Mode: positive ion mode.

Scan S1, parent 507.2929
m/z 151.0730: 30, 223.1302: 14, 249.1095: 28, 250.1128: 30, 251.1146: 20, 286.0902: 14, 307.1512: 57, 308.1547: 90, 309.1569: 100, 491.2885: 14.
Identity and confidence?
The ion is C26H44NaO8+. A better scan would help confirm this. Elutes at 614 s.

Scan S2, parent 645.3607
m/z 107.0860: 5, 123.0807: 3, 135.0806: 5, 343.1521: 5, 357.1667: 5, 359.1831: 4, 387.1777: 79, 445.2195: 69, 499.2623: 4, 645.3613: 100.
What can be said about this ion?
Best ion formula, uncertain: C34H54NaO10+. This ion alone may not settle the call. Estimated probability 0.55. Elutes at 615 s.

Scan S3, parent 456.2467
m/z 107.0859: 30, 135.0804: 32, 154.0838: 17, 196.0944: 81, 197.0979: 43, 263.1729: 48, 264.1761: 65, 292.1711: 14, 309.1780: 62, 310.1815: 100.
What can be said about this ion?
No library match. Formula: undetermined. Fragments with one fitting formula: 135.0804 C9H11O+, 107.0859 C8H11+. Elutes at 609 s.

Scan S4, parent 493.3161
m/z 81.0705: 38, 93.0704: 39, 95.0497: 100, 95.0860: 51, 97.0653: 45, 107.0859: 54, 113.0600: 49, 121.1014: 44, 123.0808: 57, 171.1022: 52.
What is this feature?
Fragments: 123.0808 C8H11O+, 107.0859 C8H11+, 95.0497 C6H7O+. Likely formula C28H44O7 ([M+H]+, ion C28H45O7+). Estimated probability 0.83. Elutes at 626 s.

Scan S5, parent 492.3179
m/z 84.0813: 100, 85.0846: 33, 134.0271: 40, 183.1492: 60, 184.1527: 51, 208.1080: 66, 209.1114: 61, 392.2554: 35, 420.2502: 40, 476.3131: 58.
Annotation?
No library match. Formula: undetermined. Fragments with one fitting formula: 84.0813 C5H10N+. Elutes at 586 s.

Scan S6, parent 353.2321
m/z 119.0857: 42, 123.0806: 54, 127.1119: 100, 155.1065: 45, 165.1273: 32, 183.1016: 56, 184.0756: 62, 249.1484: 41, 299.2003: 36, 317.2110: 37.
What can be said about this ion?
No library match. Formula: undetermined. Precursor loses 2 H2O to 317.2110, 3 H2O to 299.2003. Fragments with one fitting formula: 165.1273 C11H17O+, 155.1065 C9H15O2+, 127.1119 C8H15O+, 123.0806 C8H11O+, 119.0857 C9H11+. Elutes at 590 s.

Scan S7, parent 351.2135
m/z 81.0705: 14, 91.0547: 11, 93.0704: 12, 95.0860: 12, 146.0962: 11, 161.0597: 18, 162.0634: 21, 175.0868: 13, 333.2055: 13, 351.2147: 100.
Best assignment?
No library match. Formula: undetermined. Fragments with one fitting formula: 146.0962 C10H12N+, 95.0860 C7H11+, 93.0704 C7H9+, 91.0547 C7H7+, 81.0705 C6H9+. Elutes at 552 s.

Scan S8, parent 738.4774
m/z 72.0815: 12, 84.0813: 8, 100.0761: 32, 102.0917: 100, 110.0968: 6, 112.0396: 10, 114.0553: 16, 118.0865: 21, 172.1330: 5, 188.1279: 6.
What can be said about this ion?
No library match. Ranked ion formulas (unconfirmed): C40H68NO11+ 0.41. Fragments with one fitting formula: 172.1330 C9H18NO2+, 118.0865 C5H12NO2+, 114.0553 C5H8NO2+, 112.0396 C5H6NO2+, 110.0968 C7H12N+, 102.0917 C5H12NO+, 100.0761 C5H10NO+, 84.0813 C5H10N+. Elutes at 572 s.

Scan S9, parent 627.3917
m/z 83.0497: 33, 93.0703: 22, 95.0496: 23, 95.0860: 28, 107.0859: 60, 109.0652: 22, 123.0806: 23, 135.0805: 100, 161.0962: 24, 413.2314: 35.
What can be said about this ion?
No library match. Formula: undetermined. Fragments with one fitting formula: 135.0805 C9H11O+, 123.0806 C8H11O+, 109.0652 C7H9O+, 107.0859 C8H11+, 95.0860 C7H11+, 95.0496 C6H7O+, 93.0703 C7H9+, 83.0497 C5H7O+. Elutes at 634 s.

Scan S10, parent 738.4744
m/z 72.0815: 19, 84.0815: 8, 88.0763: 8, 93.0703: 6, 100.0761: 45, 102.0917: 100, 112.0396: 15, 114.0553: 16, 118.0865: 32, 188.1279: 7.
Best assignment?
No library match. Formula: undetermined. Fragments with one fitting formula: 118.0865 C5H12NO2+, 114.0553 C5H8NO2+, 112.0396 C5H6NO2+, 102.0917 C5H12NO+, 100.0761 C5H10NO+, 93.0703 C7H9+, 88.0763 C4H10NO+. Elutes at 573 s.

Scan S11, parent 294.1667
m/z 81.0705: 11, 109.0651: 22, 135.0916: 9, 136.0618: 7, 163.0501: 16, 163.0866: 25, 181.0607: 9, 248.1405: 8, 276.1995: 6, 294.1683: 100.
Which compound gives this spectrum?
Best ion formula, uncertain: C14H25NNaO4+. This ion alone may not settle the call. Elutes at 561 s.

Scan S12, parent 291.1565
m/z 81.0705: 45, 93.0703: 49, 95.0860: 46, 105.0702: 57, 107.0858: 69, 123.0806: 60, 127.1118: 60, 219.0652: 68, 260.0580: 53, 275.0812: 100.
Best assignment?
Likely formula C15H24O4 ([M+Na]+, ion C15H24NaO4+). A better scan would help confirm this. Estimated probability 0.83. Elutes at 581 s.

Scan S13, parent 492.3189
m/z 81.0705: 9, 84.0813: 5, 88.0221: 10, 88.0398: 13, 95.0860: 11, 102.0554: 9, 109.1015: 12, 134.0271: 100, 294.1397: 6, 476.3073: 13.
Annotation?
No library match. Formula: undetermined. Fragments with one fitting formula: 109.1015 C8H13+, 102.0554 C4H8NO2+, 95.0860 C7H11+, 88.0398 C3H6NO2+, 84.0813 C5H10N+, 81.0705 C6H9+. Elutes at 581 s.

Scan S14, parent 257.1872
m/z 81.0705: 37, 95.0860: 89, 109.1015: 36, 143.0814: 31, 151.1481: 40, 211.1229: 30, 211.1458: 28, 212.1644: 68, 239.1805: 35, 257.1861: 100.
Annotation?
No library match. Formula: undetermined. Precursor loses C2H6O to 211.1458. Fragments with one fitting formula: 151.1481 C11H19+, 143.0814 C6H11N2O2+, 109.1015 C8H13+, 95.0860 C7H11+, 81.0705 C6H9+. Elutes at 623 s.

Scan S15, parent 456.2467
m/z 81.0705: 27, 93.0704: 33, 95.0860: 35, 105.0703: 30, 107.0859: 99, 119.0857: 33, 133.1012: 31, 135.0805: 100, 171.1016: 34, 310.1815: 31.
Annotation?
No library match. Formula: undetermined. Fragments with one fitting formula: 171.1016 C9H15O3+, 135.0805 C9H11O+, 133.1012 C10H13+, 119.0857 C9H11+, 107.0859 C8H11+, 105.0703 C8H9+, 95.0860 C7H11+, 93.0704 C7H9+. Elutes at 612 s.

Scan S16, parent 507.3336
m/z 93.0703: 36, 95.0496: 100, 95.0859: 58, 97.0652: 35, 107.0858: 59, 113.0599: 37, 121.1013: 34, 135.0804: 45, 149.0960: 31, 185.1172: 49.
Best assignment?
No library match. Formula: undetermined. Fragments with one fitting formula: 135.0804 C9H11O+, 121.1013 C9H13+, 113.0599 C6H9O2+, 107.0858 C8H11+, 97.0652 C6H9O+, 95.0859 C7H11+, 95.0496 C6H7O+, 93.0703 C7H9+. Elutes at 643 s.

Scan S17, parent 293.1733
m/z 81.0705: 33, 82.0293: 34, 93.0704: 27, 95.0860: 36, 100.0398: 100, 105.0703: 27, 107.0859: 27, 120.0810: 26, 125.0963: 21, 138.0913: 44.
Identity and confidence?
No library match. Formula: undetermined. Fragments with one fitting formula: 120.0810 C8H10N+, 107.0859 C8H11+, 105.0703 C8H9+, 100.0398 C4H6NO2+, 95.0860 C7H11+, 93.0704 C7H9+, 82.0293 C4H4NO+, 81.0705 C6H9+. Elutes at 582 s.

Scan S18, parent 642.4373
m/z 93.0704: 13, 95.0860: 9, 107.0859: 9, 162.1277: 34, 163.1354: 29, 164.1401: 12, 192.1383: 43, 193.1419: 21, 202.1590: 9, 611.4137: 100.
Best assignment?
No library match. Formula: undetermined. Fragments with one fitting formula: 162.1277 C11H16N+, 107.0859 C8H11+, 95.0860 C7H11+, 93.0704 C7H9+. Elutes at 592 s.

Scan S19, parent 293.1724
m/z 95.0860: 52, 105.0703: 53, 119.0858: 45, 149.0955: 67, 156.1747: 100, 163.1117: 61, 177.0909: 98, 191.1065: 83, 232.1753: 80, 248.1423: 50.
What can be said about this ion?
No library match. Formula: undetermined. Fragments with one fitting formula: 156.1747 C10H22N+, 95.0860 C7H11+. Elutes at 604 s.

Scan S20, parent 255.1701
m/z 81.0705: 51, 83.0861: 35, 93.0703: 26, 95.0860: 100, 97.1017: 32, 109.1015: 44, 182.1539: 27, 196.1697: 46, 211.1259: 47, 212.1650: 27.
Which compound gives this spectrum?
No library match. Formula: undetermined. Precursor loses HNCO to 212.1650. Fragments with one fitting formula: 109.1015 C8H13+, 97.1017 C7H13+, 95.0860 C7H11+, 93.0703 C7H9+, 83.0861 C6H11+, 81.0705 C6H9+. Elutes at 578 s.

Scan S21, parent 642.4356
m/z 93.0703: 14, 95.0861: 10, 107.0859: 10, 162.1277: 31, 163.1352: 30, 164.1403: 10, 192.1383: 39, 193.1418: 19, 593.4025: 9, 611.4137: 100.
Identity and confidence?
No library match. Formula: undetermined. Fragments with one fitting formula: 162.1277 C11H16N+, 107.0859 C8H11+, 95.0861 C7H11+, 93.0703 C7H9+. Elutes at 592 s.

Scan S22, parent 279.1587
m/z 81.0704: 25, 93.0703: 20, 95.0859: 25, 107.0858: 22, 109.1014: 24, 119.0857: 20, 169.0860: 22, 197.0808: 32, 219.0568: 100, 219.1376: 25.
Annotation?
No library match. Formula: undetermined. Precursor loses C2H4O2 to 219.1376. Fragments with one fitting formula: 119.0857 C9H11+, 109.1014 C8H13+, 107.0858 C8H11+, 95.0859 C7H11+, 93.0703 C7H9+, 81.0704 C6H9+. Elutes at 603 s.

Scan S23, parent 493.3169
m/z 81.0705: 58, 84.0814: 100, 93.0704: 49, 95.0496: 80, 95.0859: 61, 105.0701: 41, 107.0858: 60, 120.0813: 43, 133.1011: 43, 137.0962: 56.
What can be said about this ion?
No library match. Ranked ion formulas (unconfirmed): C29H41N4O3+ 0.11. Fragments with one fitting formula: 137.0962 C9H13O+, 133.1011 C10H13+, 120.0813 C8H10N+, 107.0858 C8H11+, 95.0859 C7H11+, 95.0496 C6H7O+, 93.0704 C7H9+, 84.0814 C5H10N+. Elutes at 616 s.

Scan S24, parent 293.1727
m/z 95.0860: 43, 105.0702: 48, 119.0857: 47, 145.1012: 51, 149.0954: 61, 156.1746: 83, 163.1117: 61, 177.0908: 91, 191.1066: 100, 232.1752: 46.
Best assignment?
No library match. Formula: undetermined. Fragments with one fitting formula: 163.1117 C11H15O+, 156.1746 C10H22N+, 145.1012 C11H13+, 95.0860 C7H11+. Elutes at 604 s.

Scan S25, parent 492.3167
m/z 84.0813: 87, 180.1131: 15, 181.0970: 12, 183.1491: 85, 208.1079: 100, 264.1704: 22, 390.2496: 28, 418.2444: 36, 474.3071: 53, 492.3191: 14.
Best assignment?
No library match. Formula: undetermined. Precursor loses H2O to 474.3071. Fragments with one fitting formula: 84.0813 C5H10N+. Elutes at 565 s.

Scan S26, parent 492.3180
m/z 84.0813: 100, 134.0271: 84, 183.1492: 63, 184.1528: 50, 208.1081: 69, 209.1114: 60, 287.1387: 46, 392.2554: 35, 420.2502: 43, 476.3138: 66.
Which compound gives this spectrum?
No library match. Formula: undetermined. Fragments with one fitting formula: 84.0813 C5H10N+. Elutes at 589 s.

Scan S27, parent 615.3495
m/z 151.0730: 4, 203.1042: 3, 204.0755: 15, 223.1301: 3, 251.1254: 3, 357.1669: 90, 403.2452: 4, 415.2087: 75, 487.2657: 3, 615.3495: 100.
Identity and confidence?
Assigned ions: 415.2087 C22H32NaO6+, 357.1669 C19H26NaO5+, 151.0730 C7H12NaO2+. Likely formula C33H52O9 ([M+Na]+, ion C33H52NaO9+). Estimated probability 0.79. Elutes at 644 s.

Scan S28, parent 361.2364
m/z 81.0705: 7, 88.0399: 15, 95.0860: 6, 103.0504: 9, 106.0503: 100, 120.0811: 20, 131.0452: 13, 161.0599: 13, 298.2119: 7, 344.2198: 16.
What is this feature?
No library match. Formula: undetermined. Fragments with one fitting formula: 120.0811 C8H10N+, 106.0503 C3H8NO3+, 103.0504 C3H7N2O2+, 95.0860 C7H11+, 88.0399 C3H6NO2+. Elutes at 628 s.

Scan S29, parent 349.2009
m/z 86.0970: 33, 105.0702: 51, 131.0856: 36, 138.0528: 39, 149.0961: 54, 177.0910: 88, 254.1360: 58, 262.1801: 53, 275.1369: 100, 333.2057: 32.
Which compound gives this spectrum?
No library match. Formula: undetermined. Fragments with one fitting formula: 149.0961 C10H13O+, 131.0856 C10H11+, 105.0702 C8H9+, 86.0970 C5H12N+. Elutes at 558 s.

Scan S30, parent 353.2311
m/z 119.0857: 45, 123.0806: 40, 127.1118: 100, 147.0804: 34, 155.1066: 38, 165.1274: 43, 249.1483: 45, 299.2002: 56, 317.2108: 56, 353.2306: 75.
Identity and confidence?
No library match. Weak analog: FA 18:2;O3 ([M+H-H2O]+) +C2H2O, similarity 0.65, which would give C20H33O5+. Ranked ion formulas (unconfirmed): C20H33O5+ 0.86. Precursor loses 2 H2O to 317.2108, 3 H2O to 299.2002. Fragments with one fitting formula: 165.1274 C11H17O+, 155.1066 C9H15O2+, 127.1118 C8H15O+, 123.0806 C8H11O+, 119.0857 C9H11+. Elutes at 596 s.

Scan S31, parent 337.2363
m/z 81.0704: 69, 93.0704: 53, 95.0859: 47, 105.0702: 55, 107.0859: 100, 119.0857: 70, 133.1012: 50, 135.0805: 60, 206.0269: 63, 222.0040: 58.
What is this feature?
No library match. Formula: undetermined. Fragments with one fitting formula: 135.0805 C9H11O+, 133.1012 C10H13+, 119.0857 C9H11+, 107.0859 C8H11+, 105.0702 C8H9+, 95.0859 C7H11+, 93.0704 C7H9+, 81.0704 C6H9+. Elutes at 577 s.

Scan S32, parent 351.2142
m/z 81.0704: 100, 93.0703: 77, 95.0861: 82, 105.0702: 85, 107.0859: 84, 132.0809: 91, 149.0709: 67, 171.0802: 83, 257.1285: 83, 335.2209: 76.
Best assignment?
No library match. Ranked ion formulas (unconfirmed): C16H27N6O3+ 0.08. Fragments with one fitting formula: 149.0709 C8H9N2O+, 132.0809 C9H10N+, 107.0859 C8H11+, 105.0702 C8H9+, 95.0861 C7H11+, 93.0703 C7H9+, 81.0704 C6H9+. Elutes at 577 s.

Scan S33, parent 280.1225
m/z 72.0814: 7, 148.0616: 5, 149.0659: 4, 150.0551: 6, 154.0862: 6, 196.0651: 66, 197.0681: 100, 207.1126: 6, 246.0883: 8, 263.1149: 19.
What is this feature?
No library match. Formula: undetermined. Fragments with one fitting formula: 148.0616 C6H6N5+. Elutes at 575 s.

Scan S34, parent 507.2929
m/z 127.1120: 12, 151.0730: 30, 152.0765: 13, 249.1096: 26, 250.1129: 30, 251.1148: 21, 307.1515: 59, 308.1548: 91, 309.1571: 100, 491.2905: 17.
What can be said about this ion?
The ion is C26H44NaO8+. A better scan would help confirm this. Elutes at 607 s.

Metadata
Sample origin: Streptomyces scabies
Instrument: Q Exactive
Extract: methanol
Genotype: wild type
Medium: MYM
Dataset: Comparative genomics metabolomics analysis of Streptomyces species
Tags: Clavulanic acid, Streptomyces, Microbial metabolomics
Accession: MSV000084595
